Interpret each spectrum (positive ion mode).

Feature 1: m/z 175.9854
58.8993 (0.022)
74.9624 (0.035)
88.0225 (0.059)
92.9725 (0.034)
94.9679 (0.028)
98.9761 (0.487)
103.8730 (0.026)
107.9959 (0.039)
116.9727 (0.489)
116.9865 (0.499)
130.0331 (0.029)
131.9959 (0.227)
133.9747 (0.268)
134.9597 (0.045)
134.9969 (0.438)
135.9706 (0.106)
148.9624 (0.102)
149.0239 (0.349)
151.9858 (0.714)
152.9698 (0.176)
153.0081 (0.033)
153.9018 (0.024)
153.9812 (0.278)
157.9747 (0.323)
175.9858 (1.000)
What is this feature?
Reads as inorganic or metal-containing ion. RT = 40.3 min

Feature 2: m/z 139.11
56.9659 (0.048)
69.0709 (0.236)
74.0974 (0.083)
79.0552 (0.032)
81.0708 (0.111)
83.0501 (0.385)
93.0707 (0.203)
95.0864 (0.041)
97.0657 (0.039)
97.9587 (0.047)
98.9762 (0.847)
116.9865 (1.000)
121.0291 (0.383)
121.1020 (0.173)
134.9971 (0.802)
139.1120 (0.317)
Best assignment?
By mass alone: 93.0707 C7H9+, 81.0708 C6H9+, 74.0974 C4H12N+, 69.0709 C5H9+. RT = 40.2 min

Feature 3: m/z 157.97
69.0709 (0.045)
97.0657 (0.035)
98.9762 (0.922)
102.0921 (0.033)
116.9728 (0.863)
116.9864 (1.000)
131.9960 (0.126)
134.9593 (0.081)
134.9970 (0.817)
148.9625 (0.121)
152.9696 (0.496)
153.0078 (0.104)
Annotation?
Reads as inorganic or metal-containing ion. RT = 40.3 min

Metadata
Organism: Avena barbata
Instrument: Q Exactive
Preparation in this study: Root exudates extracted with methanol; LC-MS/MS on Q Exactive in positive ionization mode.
Setting: hydroponic culture
Material: root exudate
Method: positive mode, MS/MS, Q Exactive
Extract: methanol
Time: 3 weeks
Study: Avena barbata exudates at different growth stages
